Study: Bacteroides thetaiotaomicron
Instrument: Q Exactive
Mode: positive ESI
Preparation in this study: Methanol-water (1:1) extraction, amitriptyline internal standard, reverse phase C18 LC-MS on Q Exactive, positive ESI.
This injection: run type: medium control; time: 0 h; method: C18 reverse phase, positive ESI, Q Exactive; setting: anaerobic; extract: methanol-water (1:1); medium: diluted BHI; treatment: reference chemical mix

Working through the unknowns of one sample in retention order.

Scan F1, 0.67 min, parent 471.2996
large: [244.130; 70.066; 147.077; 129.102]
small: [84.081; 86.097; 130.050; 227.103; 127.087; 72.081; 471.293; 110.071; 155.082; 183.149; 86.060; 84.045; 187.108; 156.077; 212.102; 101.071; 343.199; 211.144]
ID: Small ions: 155.082 C7H11N2O2+, 147.077 C5H11N2O3+, 130.050 C5H8NO3+, 129.102 C6H13N2O+, 127.087 C6H11N2O+, 110.071 C5H8N3+, 86.097 C5H12N+, 84.081 C5H10N+, 72.081 C4H10N+, 70.066 C4H8N+. Often a marker: 84.081 (lysine or pipecolate immonium), 70.066 (proline immonium); isomers are possible. No confident formula. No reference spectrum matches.

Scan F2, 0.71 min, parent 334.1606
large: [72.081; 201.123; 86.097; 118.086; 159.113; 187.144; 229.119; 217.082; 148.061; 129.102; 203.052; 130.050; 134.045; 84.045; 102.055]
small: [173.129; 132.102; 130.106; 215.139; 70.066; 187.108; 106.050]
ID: Ion formula probably C13H24N3O7+. A better scan would help confirm this.
Annotated peaks: m/z 70.066 C4H8N+; m/z 72.081 C4H10N+; m/z 84.045 C4H6NO+; m/z 86.097 C5H12N+; m/z 102.055 C4H8NO2+; m/z 106.050 C3H8NO3+; m/z 118.086 C5H12NO2+; m/z 129.102 C6H13N2O+; m/z 130.050 C5H8NO3+; m/z 132.102 C6H14NO2+; m/z 134.045 C4H8NO4+; m/z 148.061 C5H10NO4+; m/z 159.113 C7H15N2O2+; m/z 173.129 C8H17N2O2+; m/z 187.108 C8H15N2O3+; m/z 187.144 C9H19N2O2+; m/z 201.123 C9H17N2O3+; m/z 215.139 C10H19N2O3+; m/z 217.082 C8H13N2O5+; m/z 229.119 C10H17N2O4+
Possible structures for C13H23N3O7 [M+H]+ (probability): Val-Glu-Ser, CC(C)C(N)C(=O)NC(CCC(=O)O)C(=O)NC(CO)C(=O)O: 0.39; not listed: 0.61

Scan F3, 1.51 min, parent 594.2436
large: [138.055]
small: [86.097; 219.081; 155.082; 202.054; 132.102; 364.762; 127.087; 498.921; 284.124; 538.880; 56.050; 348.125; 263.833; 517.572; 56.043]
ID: Ion formula probably C23H40N5O11S+.
Annotated peaks: m/z 86.097 C5H12N+; m/z 127.087 C6H11N2O+; m/z 132.102 C6H14NO2+; m/z 138.055 C7H8NO2+; m/z 155.082 C7H11N2O2+; m/z 202.054 C8H12NO3S+

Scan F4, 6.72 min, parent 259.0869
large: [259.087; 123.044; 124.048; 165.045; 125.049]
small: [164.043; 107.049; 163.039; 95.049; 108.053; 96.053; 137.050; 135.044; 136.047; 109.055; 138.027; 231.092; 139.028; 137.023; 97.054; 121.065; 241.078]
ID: Small ions: 107.049 C7H7O+, 95.049 C6H7O+. No confident formula. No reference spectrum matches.
